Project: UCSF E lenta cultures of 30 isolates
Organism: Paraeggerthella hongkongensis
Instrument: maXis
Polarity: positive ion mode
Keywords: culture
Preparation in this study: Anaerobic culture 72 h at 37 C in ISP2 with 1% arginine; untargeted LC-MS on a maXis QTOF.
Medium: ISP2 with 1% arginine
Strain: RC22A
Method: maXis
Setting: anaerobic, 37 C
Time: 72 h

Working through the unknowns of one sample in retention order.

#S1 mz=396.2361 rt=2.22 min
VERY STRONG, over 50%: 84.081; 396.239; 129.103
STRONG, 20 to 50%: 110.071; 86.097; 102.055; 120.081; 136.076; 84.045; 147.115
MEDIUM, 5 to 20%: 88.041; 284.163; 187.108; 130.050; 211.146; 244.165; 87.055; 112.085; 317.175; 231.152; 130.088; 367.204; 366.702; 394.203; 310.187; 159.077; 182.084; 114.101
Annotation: By mass alone: 130.050 C5H8NO3+, 120.081 C8H10N+, 110.071 C5H8N3+, 102.055 C4H8NO2+, 88.041 C3H6NO2+, 87.055 C3H7N2O+, 86.097 C5H12N+, 84.081 C5H10N+, 84.045 C4H6NO+. Commonly read as 120.081 (phenylalanine immonium), 110.071 (histidine immonium), 86.097 (leucine or isoleucine immonium), though other structures fit.

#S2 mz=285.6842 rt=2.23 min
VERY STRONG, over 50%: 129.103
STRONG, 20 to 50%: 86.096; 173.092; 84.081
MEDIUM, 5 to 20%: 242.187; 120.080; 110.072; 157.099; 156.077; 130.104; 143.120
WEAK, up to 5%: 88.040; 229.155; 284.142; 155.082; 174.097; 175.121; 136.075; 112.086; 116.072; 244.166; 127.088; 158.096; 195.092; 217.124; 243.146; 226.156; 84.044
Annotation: By mass alone: 84.081 C5H10N+. Commonly read as 84.081 (lysine or pipecolate immonium), though other structures fit.

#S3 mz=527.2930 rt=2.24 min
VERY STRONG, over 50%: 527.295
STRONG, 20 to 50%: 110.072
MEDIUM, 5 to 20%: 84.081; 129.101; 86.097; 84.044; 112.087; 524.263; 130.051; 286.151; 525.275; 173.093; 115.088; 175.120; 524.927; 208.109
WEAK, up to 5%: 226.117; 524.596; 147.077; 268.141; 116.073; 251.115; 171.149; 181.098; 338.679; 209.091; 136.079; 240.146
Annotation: By mass alone: 130.051 C5H8NO3+, 115.088 C5H11N2O+, 112.087 C5H10N3+, 86.097 C5H12N+, 84.081 C5H10N+. Commonly read as 86.097 (leucine or isoleucine immonium), 84.081 (lysine or pipecolate immonium), though other structures fit.

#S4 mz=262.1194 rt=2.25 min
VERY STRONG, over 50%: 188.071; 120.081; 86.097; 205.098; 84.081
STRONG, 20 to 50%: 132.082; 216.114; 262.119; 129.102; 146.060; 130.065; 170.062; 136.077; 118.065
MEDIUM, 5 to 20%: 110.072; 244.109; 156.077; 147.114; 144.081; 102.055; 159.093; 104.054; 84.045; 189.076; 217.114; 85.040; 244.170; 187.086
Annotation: Tentatively Glycyl-tryptophan, NCC(=O)NC(Cc1c[nH]c2ccccc12)C(=O)O or a related isomer (C13H15N3O3, [M+H]+).
Fragment ions: 262.119 C13H16N3O3+ (precursor); 244.109 C13H14N3O2+ (H2O lost); 216.114 C12H14N3O+ (CH2O2 lost); 205.098 C11H13N2O2+ (C2H3NO lost); 188.071 C11H10NO2+ (C2H6N2O lost); 187.086 C11H11N2O+ (C2H5NO2 lost); 170.062 C11H8NO+ (C2H8N2O2 lost); 159.093 C10H11N2+; 156.077 C6H10N3O2+; 146.060 C9H8NO+; 144.081 C10H10N+; 136.077 C8H10NO+; 132.082 C9H10N+; 130.065 C9H8N+; 120.081 C8H10N+; 118.065 C8H8N+; 110.072 C5H8N3+; 102.055 C4H8NO2+; 86.097 C5H12N+; 85.040 C3H5N2O+; 84.081 C5H10N+; 84.045 C4H6NO+
Chance of each structure for C13H15N3O3 [M+H]+: Glycyl-tryptophan, NCC(=O)NC(Cc1c[nH]c2ccccc12)C(=O)O: 0.65; none of these: 0.35

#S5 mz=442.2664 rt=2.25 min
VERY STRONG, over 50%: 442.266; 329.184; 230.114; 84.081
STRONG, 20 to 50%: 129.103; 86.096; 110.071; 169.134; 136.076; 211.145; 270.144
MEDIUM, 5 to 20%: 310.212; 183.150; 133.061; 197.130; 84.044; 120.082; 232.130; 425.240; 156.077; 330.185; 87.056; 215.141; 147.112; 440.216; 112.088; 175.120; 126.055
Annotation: Ion C20H36N5O6+, likely [M+H]+ of C20H35N5O6; structure open.
Fragment ions: 442.266 C20H36N5O6+ (precursor); 425.240 C20H33N4O6+ (NH3 lost); 329.184 C14H25N4O5+; 310.212 C16H28N3O3+; 270.144 C12H20N3O4+; 232.130 C9H18N3O4+; 230.114 C9H16N3O4+; 215.141 C10H19N2O3+; 211.145 C11H19N2O2+; 197.130 C10H17N2O2+; 183.150 C10H19N2O+; 175.120 C6H15N4O2+; 169.134 C9H17N2O+; 156.077 C6H10N3O2+; 136.076 C8H10NO+; 133.061 C4H9N2O3+; 129.103 C6H13N2O+; 126.055 C6H8NO2+; 120.082 C8H10N+; 112.088 C5H10N3+; 110.071 C5H8N3+; 87.056 C3H7N2O+; 86.096 C5H12N+; 84.081 C5H10N+

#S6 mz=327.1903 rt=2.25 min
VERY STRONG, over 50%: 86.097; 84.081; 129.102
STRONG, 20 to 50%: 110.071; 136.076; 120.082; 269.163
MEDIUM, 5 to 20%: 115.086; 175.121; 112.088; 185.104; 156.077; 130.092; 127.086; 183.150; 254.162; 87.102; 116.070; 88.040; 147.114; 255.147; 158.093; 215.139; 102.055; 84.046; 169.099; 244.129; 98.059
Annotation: By mass alone: 120.082 C8H10N+, 116.070 C5H10NO2+, 115.086 C5H11N2O+, 110.071 C5H8N3+, 102.055 C4H8NO2+, 88.040 C3H6NO2+, 86.097 C5H12N+, 84.081 C5H10N+, 84.046 C4H6NO+. Commonly read as 120.082 (phenylalanine immonium), 110.071 (histidine immonium), 86.097 (leucine or isoleucine immonium), though other structures fit.

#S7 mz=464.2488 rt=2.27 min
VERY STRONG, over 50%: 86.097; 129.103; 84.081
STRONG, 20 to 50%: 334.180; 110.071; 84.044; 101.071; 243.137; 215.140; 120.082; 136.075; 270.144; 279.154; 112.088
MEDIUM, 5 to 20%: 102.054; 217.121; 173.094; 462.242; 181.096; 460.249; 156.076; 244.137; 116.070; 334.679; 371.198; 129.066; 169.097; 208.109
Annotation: Ion C20H35N5NaO6+, likely [M+Na]+ of C20H35N5O6; structure open. This ion alone may not settle the call.
Fragment ions: 371.198 C19H28N2NaO4+ (CH7N3O2 lost); 270.144 C10H21N3NaO4+; 243.137 C14H20NaO2+; 217.121 C12H18NaO2+; 215.140 C10H19N2O3+; 181.096 C7H14N2NaO2+; 173.094 C10H14NaO+; 156.076 C4H11N3NaO2+; 136.075 C6H8N4+•; 129.103 C6H13N2O+; 129.066 C5H9N2O2+; 112.088 C5H10N3+; 110.071 C5H8N3+; 101.071 C4H9N2O+; 86.097 C5H12N+; 84.081 C5H10N+; 84.044 C4H6NO+

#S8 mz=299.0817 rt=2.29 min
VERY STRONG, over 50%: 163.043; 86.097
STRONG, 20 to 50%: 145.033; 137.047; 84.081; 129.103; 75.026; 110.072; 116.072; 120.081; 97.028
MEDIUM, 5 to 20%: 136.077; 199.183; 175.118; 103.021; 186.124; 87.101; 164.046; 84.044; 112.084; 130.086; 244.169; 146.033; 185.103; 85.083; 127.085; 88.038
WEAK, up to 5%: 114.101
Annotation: [M+H]+ of C11H14N4O4S, probably 5'-Methylthioinosine, CSCC1OC(n2cnc3c(=O)[nH]cnc32)C(O)C1O.
Fragment ions: 185.103 C7H13N4O2+; 163.043 C6H11O3S+ from *C1OC(CSC)C(O)C1O; 145.033 C6H9O2S+; 137.047 C5H5N4O+ from *n1cnc2c(=O)[nH]cnc21; 136.077 C8H10NO+; 130.086 C6H12NO2+; 120.081 C8H10N+; 116.072 C5H10NO2+; 110.072 C5H8N3+; 103.021 C4H7OS+; 97.028 C5H5O2+; 86.097 C5H12N+; 84.081 C5H10N+; 75.026 C3H7S+
Chance of each structure for C11H14N4O4S [M+H]+: 5'-Methylthioinosine, CSCC1OC(n2cnc3c(=O)[nH]cnc32)C(O)C1O: 0.74; none of these: 0.26

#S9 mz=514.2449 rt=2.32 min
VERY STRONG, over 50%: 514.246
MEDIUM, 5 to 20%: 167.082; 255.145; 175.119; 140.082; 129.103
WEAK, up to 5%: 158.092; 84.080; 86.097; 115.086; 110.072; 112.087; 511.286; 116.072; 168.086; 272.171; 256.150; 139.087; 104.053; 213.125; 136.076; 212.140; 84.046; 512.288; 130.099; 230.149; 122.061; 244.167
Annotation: Ion C21H36N7O6S+, likely [M+H]+ of C21H35N7O6S; structure open.
Fragment ions: 514.246 C21H36N7O6S+ (precursor); 272.171 C11H22N5O3+; 255.145 C11H19N4O3+; 244.167 C11H22N3O3+; 213.125 C10H17N2O3+; 212.140 C10H18N3O2+; 167.082 C8H11N2O2+; 158.092 C6H12N3O2+; 140.082 C6H10N3O+; 139.087 C7H11N2O+; 136.076 C8H10NO+; 129.103 C6H13N2O+; 122.061 C7H8NO+; 116.072 C5H10NO2+; 112.087 C5H10N3+; 110.072 C5H8N3+; 104.053 C4H10NS+; 86.097 C5H12N+; 84.080 C5H10N+
Chance of each structure for C21H35N7O6S [M+H]+: CSCCC(NC(=O)C1CCC(=O)N1)C(=O)N1CCCC1C(=O)NC(CCCNC(=N)N)C(=O)O (in silico): 0.10; none of these: 0.90

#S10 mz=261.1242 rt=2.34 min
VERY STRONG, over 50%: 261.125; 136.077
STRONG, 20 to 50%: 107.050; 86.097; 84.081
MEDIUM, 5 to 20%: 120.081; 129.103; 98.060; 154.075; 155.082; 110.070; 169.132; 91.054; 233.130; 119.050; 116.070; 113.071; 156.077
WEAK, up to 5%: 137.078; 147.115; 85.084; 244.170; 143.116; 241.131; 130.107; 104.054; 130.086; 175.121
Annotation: Tentatively cyclo(tyrosyl-prolyl), O=C1NC(Cc2ccc(O)cc2)C(=O)N2CCCC12 or a related isomer (C14H16N2O3, [M+H]+).
Fragment ions: 261.125 C14H17N2O3+ (precursor); 233.130 C13H17N2O2+ (CO lost); 155.082 C7H11N2O2+; 154.075 C7H10N2O2+•; 136.077 C8H10NO+; 130.086 C6H12NO2+; 129.103 C6H13N2O+; 120.081 C8H10N+; 119.050 C8H7O+; 116.070 C5H10NO2+; 113.071 C5H9N2O+; 107.050 C7H7O+; 98.060 C5H8NO+; 91.054 C7H7+; 86.097 C5H12N+; 84.081 C5H10N+
Chance of each structure for C14H16N2O3 [M+H]+: cyclo(tyrosyl-prolyl), O=C1NC(Cc2ccc(O)cc2)C(=O)N2CCCC12: 0.67; none of these: 0.33

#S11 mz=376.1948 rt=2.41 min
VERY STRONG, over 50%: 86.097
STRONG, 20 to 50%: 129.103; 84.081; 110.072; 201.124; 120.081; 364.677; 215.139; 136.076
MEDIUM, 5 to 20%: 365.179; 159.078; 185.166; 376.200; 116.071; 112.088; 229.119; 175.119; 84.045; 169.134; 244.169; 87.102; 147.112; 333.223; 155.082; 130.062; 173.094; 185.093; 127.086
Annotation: By mass alone: 120.081 C8H10N+, 116.071 C5H10NO2+, 86.097 C5H12N+, 84.081 C5H10N+, 84.045 C4H6NO+. Commonly read as 120.081 (phenylalanine immonium), 86.097 (leucine or isoleucine immonium), 84.081 (lysine or pipecolate immonium), though other structures fit.

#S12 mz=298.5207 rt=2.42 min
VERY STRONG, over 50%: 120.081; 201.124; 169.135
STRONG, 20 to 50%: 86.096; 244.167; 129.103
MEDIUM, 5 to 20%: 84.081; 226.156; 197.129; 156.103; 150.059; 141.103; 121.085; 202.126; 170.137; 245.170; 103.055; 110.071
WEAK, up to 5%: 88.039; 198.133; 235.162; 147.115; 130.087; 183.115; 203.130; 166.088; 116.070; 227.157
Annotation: By mass alone: 86.096 C5H12N+, 84.081 C5H10N+. Commonly read as 86.096 (leucine or isoleucine immonium), 84.081 (lysine or pipecolate immonium), though other structures fit.

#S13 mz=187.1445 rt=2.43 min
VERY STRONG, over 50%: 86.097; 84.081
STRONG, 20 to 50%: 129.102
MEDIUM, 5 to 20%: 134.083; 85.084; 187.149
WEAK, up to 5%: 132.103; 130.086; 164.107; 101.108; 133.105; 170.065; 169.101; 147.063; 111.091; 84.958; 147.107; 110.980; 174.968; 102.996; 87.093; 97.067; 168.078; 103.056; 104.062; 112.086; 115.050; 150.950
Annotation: Ion C9H19N2O2+, likely [M+H]+ of C9H18N2O2; structure open.
Fragment ions: 132.103 C6H14NO2+ (C3H5N lost); 130.086 C6H12NO2+ (C3H7N lost); 129.102 C6H13N2O+ (C3H6O lost); 86.097 C5H12N+; 84.081 C5H10N+

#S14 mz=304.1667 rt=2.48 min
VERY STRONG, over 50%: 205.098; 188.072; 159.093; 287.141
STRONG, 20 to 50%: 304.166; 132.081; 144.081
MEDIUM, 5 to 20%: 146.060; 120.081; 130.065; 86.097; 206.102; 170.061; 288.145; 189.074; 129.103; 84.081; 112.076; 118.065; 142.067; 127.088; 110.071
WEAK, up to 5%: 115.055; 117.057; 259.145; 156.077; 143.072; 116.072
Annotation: Tentatively tryptophylvaline, CC(C)C(NC(=O)C(N)Cc1c[nH]c2ccccc12)C(=O)O or a related isomer (C16H21N3O3, [M+H]+).
Fragment ions: 304.166 C16H22N3O3+ (precursor); 287.141 C16H19N2O3+ (NH3 lost); 259.145 C15H19N2O2+ (CH3NO lost); 205.098 C11H13N2O2+ (C5H9NO lost); 188.072 C11H10NO2+; 170.061 C11H8NO+; 159.093 C10H11N2+; 156.077 C6H10N3O2+; 146.060 C9H8NO+; 144.081 C10H10N+; 132.081 C9H10N+; 130.065 C9H8N+; 129.103 C6H13N2O+; 127.088 C6H11N2O+; 120.081 C8H10N+; 118.065 C8H8N+; 116.072 C5H10NO2+; 115.055 C9H7+; 112.076 C6H10NO+; 110.071 C5H8N3+; 86.097 C5H12N+; 84.081 C5H10N+
Chance of each structure for C16H21N3O3 [M+H]+: tryptophylvaline, CC(C)C(NC(=O)C(N)Cc1c[nH]c2ccccc12)C(=O)O: 0.56; Val-trp, CC(C)C(N)C(=O)NC(Cc1c[nH]c2ccccc12)C(=O)O: 0.11; none of these: 0.33

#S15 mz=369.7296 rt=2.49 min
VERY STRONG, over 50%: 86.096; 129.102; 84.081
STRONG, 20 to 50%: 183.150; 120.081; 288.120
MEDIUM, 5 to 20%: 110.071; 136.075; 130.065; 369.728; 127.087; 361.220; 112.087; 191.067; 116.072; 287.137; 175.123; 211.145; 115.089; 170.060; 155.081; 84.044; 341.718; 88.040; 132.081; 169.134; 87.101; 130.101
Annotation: By mass alone: 132.081 C9H10N+, 130.065 C9H8N+, 120.081 C8H10N+, 110.071 C5H8N3+, 88.040 C3H6NO2+, 86.096 C5H12N+, 84.081 C5H10N+, 84.044 C4H6NO+. Commonly read as 120.081 (phenylalanine immonium), 110.071 (histidine immonium), 86.096 (leucine or isoleucine immonium), though other structures fit.
